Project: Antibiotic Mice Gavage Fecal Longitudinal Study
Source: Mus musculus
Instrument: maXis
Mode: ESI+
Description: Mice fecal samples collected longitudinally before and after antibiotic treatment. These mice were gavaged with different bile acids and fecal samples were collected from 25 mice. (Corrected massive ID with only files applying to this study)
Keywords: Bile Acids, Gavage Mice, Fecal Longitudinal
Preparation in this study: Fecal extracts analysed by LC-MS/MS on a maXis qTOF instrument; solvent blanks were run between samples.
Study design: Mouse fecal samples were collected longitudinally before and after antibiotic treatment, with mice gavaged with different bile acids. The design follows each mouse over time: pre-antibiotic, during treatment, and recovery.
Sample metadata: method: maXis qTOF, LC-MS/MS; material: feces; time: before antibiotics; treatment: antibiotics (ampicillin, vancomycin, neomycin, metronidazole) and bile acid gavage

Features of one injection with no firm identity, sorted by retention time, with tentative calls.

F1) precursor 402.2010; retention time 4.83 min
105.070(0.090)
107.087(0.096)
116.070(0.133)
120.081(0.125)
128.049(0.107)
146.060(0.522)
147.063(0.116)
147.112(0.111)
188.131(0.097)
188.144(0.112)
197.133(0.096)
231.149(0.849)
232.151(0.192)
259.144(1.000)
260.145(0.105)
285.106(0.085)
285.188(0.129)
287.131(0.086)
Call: Small ions: 147.112 C6H15N2O2+, 128.049 C9H6N+, 120.081 C8H10N+, 116.070 C5H10NO2+, 105.070 C8H9+.

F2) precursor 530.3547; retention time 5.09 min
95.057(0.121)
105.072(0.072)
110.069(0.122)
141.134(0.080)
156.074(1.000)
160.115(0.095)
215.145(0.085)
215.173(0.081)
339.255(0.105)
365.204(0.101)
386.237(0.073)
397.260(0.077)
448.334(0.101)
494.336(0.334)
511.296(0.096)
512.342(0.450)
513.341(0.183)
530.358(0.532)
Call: Losses from the precursor: H2O to 512.342.

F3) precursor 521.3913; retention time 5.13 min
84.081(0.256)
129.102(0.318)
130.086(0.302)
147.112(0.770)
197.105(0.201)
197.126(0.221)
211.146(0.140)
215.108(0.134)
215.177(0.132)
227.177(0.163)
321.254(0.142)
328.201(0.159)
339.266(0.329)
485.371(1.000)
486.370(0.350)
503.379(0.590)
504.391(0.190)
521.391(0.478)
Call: Losses from the precursor: H2O to 503.379, 2 H2O to 485.371. Likely Lys-DCA, CC(CCC(=O)NC(CCCCN)C(=O)O)C1CCC2C3CCC4CC(O)CCC4(C)C3CC(O)C12C or a close isomer (C30H52N2O5, [M+H]+). Class: Steroids and steroid derivatives. Confidence 0.89.
Candidates for C30H52N2O5 [M+H]+, with the chance of each: Lys-DCA, CC(CCC(=O)NC(CCCCN)C(=O)O)C1CCC2C3CCC4CC(O)CCC4(C)C3CC(O)C12C (0.14) | CC(CCC(=O)NCCCCC(N)C(=O)O)C1CCC2C3CCC4CC(O)CCC4(C)C3CC(O)C12C (0.03) | not listed (0.83)

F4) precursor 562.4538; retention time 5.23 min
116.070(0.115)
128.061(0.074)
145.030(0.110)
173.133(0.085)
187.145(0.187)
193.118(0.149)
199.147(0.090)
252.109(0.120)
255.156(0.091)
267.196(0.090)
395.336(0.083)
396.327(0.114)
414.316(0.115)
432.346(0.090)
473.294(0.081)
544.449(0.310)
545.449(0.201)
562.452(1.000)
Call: Small ions: 173.133 C13H17+, 116.070 C5H10NO2+.

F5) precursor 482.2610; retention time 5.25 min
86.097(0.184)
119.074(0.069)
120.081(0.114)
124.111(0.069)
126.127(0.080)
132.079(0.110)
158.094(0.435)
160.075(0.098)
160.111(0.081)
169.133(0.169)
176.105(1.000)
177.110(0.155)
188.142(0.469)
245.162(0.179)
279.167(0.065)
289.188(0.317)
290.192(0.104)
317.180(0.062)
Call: Small ions: 126.127 C8H16N+, 124.111 C8H14N+, 120.081 C8H10N+, 86.097 C5H12N+. Often a marker: 86.097 (leucine or isoleucine immonium); isomers are possible.

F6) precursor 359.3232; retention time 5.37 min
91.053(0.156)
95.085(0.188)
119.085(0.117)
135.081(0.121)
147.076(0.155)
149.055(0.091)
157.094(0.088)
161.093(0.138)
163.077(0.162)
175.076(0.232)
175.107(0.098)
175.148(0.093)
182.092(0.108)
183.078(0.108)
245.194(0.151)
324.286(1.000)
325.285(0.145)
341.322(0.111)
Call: Losses from the precursor: H2O + NH3 to 324.286. Small ions: 147.076 C5H11N2O3+, 135.081 C9H11O+, 119.085 C9H11+, 95.085 C7H11+, 91.053 C7H7+. Often a marker: 91.053 (benzyl or tropylium); isomers are possible.

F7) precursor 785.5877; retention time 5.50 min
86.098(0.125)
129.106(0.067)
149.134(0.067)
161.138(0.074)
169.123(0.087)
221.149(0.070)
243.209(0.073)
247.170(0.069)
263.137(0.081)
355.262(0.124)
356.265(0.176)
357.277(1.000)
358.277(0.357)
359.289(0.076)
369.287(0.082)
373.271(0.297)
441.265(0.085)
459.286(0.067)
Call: Unassigned.

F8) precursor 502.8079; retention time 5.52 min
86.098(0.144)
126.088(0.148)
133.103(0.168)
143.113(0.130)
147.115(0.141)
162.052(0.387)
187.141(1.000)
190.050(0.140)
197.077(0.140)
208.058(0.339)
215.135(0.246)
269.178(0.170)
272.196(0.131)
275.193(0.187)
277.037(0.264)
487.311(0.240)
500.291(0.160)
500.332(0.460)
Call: Unassigned.

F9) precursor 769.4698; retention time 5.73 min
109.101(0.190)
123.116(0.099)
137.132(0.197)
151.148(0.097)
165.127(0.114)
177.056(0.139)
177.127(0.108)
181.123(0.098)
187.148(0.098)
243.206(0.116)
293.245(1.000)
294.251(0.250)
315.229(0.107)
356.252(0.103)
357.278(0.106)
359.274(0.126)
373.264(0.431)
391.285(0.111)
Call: Small ions: 151.148 C11H19+, 137.132 C10H17+, 123.116 C9H15+, 109.101 C8H13+.

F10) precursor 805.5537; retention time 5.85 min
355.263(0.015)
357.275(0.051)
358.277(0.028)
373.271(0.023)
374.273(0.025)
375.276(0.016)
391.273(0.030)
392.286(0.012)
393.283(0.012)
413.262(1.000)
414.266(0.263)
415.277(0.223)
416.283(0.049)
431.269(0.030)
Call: Ion formula probably C48H76NaO8+. What was isolated is the M+2 isotope of that ion.

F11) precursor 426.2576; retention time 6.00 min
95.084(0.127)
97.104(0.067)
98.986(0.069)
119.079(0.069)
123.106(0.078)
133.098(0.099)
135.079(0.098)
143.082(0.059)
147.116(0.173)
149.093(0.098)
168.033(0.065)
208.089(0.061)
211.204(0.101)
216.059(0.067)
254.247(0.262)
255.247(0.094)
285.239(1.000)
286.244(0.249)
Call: Losses from the precursor: C2H8NO4P to 285.239.

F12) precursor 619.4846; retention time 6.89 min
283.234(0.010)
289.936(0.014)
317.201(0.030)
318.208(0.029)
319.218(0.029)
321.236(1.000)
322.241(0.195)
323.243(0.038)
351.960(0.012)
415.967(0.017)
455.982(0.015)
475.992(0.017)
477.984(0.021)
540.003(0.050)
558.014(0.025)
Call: Composition C36H68NaO6+; not identified further. Much of the strong signal is not assigned to this ion.

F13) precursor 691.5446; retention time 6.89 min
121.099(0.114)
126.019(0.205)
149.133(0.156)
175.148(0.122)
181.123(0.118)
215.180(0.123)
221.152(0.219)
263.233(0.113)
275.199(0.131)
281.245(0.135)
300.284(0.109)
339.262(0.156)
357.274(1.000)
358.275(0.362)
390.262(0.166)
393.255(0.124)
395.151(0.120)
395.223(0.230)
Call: Small ions: 149.133 C11H17+, 126.019 C5H4NO3+.

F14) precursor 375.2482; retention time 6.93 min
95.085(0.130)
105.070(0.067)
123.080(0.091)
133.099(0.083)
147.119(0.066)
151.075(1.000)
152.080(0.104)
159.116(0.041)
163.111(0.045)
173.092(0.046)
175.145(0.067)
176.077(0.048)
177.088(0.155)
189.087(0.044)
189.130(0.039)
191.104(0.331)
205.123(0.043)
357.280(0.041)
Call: Small ions: 105.070 C8H9+, 95.085 C7H11+. Candidate ion formulas, none certain: C18H35N2O6+ (78% of fragment height).

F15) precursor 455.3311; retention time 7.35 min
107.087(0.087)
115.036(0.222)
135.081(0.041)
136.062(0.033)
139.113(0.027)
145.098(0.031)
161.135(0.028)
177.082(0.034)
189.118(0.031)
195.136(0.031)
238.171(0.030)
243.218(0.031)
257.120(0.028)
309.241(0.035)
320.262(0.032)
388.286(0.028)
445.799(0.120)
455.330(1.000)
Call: Ion formula probably C24H48NaO6+. This scan alone may not settle the call.

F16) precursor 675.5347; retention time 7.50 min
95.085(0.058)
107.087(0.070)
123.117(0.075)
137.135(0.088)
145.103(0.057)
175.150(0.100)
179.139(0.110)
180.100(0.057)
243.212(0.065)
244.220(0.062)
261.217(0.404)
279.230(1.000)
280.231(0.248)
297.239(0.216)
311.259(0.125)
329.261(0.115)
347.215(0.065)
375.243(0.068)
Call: Small ions: 123.117 C9H15+, 95.085 C7H11+.

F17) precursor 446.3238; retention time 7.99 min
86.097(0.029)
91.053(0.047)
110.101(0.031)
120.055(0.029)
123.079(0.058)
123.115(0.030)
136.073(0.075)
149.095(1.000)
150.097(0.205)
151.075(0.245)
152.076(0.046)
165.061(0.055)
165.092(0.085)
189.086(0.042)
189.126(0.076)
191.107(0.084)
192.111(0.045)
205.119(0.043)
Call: Likely formula C25H45NO4 ([M+Na]+, ion C25H45NNaO4+). This ion alone may not settle the call. Confidence 0.72.

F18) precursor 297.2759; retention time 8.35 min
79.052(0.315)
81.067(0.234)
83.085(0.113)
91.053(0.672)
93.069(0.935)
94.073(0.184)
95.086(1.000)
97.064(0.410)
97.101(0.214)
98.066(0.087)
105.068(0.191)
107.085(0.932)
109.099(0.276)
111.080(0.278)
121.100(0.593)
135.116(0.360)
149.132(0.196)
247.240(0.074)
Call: Likely formula C19H36O2 ([M+H]+, ion C19H37O2+). Class: Fatty Acyls. Confidence 0.78.

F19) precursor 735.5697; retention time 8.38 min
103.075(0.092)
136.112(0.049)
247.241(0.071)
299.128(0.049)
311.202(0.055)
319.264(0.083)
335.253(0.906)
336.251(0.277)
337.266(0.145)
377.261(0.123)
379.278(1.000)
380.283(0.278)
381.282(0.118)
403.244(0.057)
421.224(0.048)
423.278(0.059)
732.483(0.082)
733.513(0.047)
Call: Ion formula probably C42H80NaO8+. This scan alone may not settle the call. Much of the strong signal is not assigned to this ion.

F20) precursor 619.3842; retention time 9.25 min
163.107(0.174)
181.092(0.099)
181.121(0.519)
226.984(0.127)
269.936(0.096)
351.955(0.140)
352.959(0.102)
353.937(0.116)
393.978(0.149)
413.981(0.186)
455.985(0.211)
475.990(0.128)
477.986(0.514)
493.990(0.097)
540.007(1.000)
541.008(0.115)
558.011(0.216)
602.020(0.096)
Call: Ion formula probably C35H55O9+. Much of the strong signal is not assigned to this ion.

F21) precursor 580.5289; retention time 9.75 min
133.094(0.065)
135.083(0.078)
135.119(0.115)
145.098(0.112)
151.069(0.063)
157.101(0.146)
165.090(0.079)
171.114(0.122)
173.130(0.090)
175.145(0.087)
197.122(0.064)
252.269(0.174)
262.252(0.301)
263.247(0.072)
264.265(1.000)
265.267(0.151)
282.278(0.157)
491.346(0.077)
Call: Composition C36H70NO4+; not identified further. Much of the strong signal is not assigned to this ion.

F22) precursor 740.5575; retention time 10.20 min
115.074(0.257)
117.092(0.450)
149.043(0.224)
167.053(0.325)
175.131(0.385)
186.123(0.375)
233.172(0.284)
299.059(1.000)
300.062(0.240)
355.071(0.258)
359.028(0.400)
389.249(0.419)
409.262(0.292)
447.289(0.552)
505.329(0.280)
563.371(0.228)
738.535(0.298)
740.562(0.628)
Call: Small ions: 117.092 C6H13O2+.
